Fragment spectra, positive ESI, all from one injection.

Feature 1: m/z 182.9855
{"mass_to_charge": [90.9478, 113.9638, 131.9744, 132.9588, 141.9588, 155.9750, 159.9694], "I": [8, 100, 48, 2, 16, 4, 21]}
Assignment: Reads as inorganic or metal-containing ion. Estimated probability 0.80. RT = 0.5 min

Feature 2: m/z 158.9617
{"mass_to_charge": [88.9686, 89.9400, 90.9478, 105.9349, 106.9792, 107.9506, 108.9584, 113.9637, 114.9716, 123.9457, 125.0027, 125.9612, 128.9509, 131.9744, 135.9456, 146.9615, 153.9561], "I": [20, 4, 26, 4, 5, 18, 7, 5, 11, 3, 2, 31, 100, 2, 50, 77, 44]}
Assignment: Reads as inorganic or metal-containing ion. Estimated probability 0.80. RT = 0.5 min

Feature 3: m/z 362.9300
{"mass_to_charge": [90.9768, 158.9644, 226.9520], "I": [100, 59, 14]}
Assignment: Reads as salt cluster ion (C2H9O10SNa6+). Estimated probability 0.97. RT = 0.6 min

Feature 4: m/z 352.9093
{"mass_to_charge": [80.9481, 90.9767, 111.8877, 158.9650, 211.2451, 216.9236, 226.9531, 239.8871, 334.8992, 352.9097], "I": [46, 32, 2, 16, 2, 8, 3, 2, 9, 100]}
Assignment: Reads as inorganic or metal-containing ion. Estimated probability 0.80. RT = 0.6 min

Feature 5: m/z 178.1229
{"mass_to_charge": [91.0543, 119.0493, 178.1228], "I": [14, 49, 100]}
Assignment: Ion formula C11H16NO+; adduct and structure open. Estimated probability 1.00. RT = 0.6 min.
Ranked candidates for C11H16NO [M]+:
- trimethyl(phenacyl)azanium, C[N+](C)(C)CC(=O)c1ccccc1 (0.28)
- (2-formylphenyl)methyl-trimethylazanium, C[N+](C)(C)Cc1ccccc1C=O (0.18)
- [(E)-2-(4-hydroxyphenyl)ethenyl]-trimethylazanium, C[N+](C)(C)C=Cc1ccc(O)cc1 (0.13)
- trimethyl-(4-methylbenzoyl)azanium, Cc1ccc(C(=O)[N+](C)(C)C)cc1 (0.05)
- other (0.36)
Annotated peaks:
- 91.0543: C7H7+ (loss of C4H9NO)
- 119.0493: C8H7O+ (loss of C3H9N)
- 178.1228: C11H16NO+ (precursor)

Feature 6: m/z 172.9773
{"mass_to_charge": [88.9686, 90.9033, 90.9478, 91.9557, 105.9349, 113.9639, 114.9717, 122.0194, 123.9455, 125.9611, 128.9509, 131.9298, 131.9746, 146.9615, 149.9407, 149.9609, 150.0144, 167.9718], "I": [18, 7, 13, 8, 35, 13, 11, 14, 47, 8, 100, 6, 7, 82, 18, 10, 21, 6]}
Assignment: Reads as inorganic or metal-containing ion. Estimated probability 0.80. RT = 0.6 min

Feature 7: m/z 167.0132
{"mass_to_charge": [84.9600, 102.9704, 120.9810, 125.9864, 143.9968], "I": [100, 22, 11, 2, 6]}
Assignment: Reads as inorganic or metal-containing ion. Estimated probability 0.80. RT = 0.7 min

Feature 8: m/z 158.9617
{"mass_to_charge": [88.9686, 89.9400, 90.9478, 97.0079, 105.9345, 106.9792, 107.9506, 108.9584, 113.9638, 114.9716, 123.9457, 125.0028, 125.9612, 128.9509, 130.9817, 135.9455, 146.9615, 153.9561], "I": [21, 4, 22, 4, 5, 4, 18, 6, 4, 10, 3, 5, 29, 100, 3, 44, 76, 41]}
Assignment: Reads as inorganic or metal-containing ion. Estimated probability 0.80. RT = 1.0 min

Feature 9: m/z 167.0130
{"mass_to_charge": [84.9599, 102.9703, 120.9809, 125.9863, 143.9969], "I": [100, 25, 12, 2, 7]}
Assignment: Reads as inorganic or metal-containing ion. Estimated probability 0.80. RT = 2.1 min

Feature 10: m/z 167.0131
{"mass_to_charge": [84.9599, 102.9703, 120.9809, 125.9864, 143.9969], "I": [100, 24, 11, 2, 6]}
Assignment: Reads as inorganic or metal-containing ion. Estimated probability 0.80. RT = 3.0 min

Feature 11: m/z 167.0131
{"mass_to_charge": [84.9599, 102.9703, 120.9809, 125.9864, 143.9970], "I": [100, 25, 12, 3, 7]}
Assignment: Reads as inorganic or metal-containing ion. Estimated probability 0.80. RT = 3.9 min

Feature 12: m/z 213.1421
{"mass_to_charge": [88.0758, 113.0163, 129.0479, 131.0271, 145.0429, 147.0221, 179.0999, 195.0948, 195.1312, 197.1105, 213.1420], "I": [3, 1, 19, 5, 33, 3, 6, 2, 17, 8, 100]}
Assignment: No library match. No formula scored well. Neutral losses: H2O to 195.1312. RT = 3.9 min

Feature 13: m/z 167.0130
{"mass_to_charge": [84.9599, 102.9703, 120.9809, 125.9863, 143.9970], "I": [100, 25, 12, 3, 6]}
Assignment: Reads as inorganic or metal-containing ion. Estimated probability 0.80. RT = 4.6 min

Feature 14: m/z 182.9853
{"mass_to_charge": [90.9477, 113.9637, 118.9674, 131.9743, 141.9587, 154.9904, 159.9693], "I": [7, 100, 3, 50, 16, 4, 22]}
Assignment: Reads as inorganic or metal-containing ion. Estimated probability 0.80. RT = 5.2 min

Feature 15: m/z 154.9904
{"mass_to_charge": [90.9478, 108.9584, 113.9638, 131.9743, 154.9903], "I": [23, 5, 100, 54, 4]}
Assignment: Reads as inorganic or metal-containing ion. Estimated probability 0.80. RT = 5.3 min

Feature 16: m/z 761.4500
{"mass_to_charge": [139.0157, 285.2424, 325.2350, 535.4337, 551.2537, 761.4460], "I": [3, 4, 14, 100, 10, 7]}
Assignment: Likely the lipid SQDG 28:0 (C37H70O12S, [M+Na]+). Estimated probability 0.77. RT = 5.4 min.
Annotated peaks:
- 285.2424: C17H33O3+
- 325.2350: C17H34NaO4+
- 535.4337: C31H60NaO5+
- 551.2537: C25H43O11S+
- 761.4460: C37H70NaO12S+ (precursor)

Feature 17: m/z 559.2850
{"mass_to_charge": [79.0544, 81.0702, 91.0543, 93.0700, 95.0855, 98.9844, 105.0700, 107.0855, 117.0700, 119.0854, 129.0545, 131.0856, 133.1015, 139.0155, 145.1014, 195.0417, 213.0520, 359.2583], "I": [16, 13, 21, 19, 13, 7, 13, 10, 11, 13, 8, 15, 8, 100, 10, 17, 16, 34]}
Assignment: Ion formula probably C28H48O7PS+. Estimated probability 0.85. RT = 5.6 min.
Annotated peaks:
- 79.0544: C6H7+
- 81.0702: C6H9+
- 91.0543: C7H7+
- 93.0700: C7H9+
- 95.0855: C7H11+
- 98.9844: H4O4P+
- 105.0700: C8H9+
- 107.0855: C8H11+
- 117.0700: C9H9+
- 119.0854: C9H11+
- 129.0545: C6H9O3+
- 131.0856: C10H11+
- 133.1015: C10H13+
- 139.0155: C3H8O4P+
- 145.1014: C11H13+
- 195.0417: C6H12O5P+
- 213.0520: C6H14O6P+
- 359.2583: C23H35O3+

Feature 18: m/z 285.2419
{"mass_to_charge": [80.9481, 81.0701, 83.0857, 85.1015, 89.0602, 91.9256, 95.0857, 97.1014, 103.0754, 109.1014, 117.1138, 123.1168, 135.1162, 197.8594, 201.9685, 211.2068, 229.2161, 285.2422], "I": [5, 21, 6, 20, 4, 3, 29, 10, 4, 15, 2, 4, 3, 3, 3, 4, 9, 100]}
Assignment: Tentatively the lipid MG 14:0 (C17H34O4, [M+H-H2O]+). Estimated probability 0.67. RT = 5.6 min.
Annotated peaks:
- 81.0701: C6H9+
- 83.0857: C6H11+
- 85.1015: C6H13+
- 95.0857: C7H11+
- 97.1014: C7H13+
- 103.0754: C5H11O2+
- 109.1014: C8H13+
- 123.1168: C9H15+
- 135.1162: C10H15+
- 211.2068: C14H27O+ (loss of C3H6O2)
- 229.2161: C14H29O2+ (loss of C3H4O)
- 285.2422: C17H33O3+ (precursor)

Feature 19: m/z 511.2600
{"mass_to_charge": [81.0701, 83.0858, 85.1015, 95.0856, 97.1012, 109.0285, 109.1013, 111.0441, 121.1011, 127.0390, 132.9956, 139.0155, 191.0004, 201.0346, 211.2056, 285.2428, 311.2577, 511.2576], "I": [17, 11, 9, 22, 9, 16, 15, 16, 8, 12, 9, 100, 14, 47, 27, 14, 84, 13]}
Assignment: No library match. No formula scored well. Low-mass fragments fit 127.0390 C6H7O3+, 121.1011 C9H13+, 111.0441 C6H7O2+, 109.1013 C8H13+, 109.0285 C6H5O2+, 97.1012 C7H13+, 95.0856 C7H11+, 85.1015 C6H13+, 83.0858 C6H11+, 81.0701 C6H9+. RT = 5.6 min

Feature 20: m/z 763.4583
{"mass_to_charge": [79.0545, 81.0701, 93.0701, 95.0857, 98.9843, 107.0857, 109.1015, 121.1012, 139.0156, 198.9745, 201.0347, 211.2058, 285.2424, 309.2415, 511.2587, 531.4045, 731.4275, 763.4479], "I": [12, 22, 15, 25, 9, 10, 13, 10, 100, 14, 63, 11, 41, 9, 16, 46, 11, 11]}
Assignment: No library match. No formula scored well. Low-mass fragments fit 121.1012 C9H13+, 109.1015 C8H13+, 107.0857 C8H11+, 95.0857 C7H11+, 93.0701 C7H9+, 81.0701 C6H9+, 79.0545 C6H7+. RT = 5.6 min

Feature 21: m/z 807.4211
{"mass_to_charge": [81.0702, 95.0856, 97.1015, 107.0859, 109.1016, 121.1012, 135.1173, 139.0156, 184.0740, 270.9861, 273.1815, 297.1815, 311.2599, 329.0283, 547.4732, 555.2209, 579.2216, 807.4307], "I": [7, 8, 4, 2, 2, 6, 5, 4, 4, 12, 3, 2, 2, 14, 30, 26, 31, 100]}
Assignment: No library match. No formula scored well. Low-mass fragments fit 135.1173 C10H15+, 121.1012 C9H13+, 109.1016 C8H13+, 107.0859 C8H11+, 97.1015 C7H13+, 95.0856 C7H11+, 81.0702 C6H9+. RT = 5.6 min

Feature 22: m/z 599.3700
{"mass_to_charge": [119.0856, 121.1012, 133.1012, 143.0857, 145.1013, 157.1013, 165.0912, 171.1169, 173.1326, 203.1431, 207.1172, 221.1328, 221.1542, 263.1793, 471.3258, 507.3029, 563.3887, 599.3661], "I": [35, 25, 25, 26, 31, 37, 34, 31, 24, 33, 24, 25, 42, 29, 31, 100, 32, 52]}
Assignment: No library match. No formula scored well. Low-mass fragments fit 173.1326 C13H17+, 171.1169 C13H15+, 165.0912 C10H13O2+, 157.1013 C12H13+, 145.1013 C11H13+, 143.0857 C11H11+, 133.1012 C10H13+, 121.1012 C9H13+, 119.0856 C9H11+. RT = 5.7 min

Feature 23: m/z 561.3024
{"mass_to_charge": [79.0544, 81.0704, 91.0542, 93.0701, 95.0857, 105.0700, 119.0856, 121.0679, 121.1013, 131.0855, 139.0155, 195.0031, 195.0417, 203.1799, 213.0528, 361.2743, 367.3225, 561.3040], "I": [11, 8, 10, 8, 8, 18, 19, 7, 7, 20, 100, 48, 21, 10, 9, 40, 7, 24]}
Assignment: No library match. No formula scored well. Low-mass fragments fit 131.0855 C10H11+, 121.1013 C9H13+, 119.0856 C9H11+, 105.0700 C8H9+, 95.0857 C7H11+, 93.0701 C7H9+, 91.0542 C7H7+, 81.0704 C6H9+, 79.0544 C6H7+. RT = 5.7 min

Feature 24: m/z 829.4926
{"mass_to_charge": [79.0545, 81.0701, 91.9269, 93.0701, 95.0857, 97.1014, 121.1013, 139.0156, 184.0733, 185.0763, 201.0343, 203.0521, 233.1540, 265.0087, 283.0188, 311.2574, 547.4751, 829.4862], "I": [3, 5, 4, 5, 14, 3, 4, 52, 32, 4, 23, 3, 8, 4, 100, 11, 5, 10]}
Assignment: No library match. No formula scored well. Low-mass fragments fit 95.0857 C7H11+, 93.0701 C7H9+. RT = 5.7 min

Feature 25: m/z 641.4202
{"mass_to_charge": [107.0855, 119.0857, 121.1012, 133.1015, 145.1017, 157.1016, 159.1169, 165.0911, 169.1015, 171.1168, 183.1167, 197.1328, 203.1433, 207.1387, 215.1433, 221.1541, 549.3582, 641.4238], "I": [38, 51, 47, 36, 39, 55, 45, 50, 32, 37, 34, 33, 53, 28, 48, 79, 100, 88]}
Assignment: Ion formula C42H57O5+; adduct and structure open. Class: Prenol lipids. Estimated probability 0.95. RT = 5.8 min.
Ranked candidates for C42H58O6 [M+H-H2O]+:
- Fucoxanthin, CC(=O)OC1CC(C)(C)C(=C=CC(C)=CC=CC(C)=CC=CC=C(C)C=CC=C(C)C(=O)CC23OC2(C)CC(O)CC3(C)C)C(C)(O)C1 (0.23)
- other (0.77)
Annotated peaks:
- 107.0855: C8H11+
- 119.0857: C9H11+
- 121.1012: C9H13+
- 133.1015: C10H13+
- 145.1017: C11H13+
- 157.1016: C12H13+
- 159.1169: C12H15+
- 165.0911: C10H13O2+
- 169.1015: C13H13+
- 171.1168: C13H15+
- 183.1167: C14H15+
- 197.1328: C15H17+
- 203.1433: C14H19O+
- 207.1387: C13H19O2+
- 215.1433: C15H19O+
- 221.1541: C14H21O2+
- 549.3582: C35H49O5+ (loss of C7H8)
- 641.4238: C42H57O5+ (precursor)

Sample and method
Acquired on: Q-Exactive
Run type: blank
Title: Pseudonitzschia Metabolomes
Keywords: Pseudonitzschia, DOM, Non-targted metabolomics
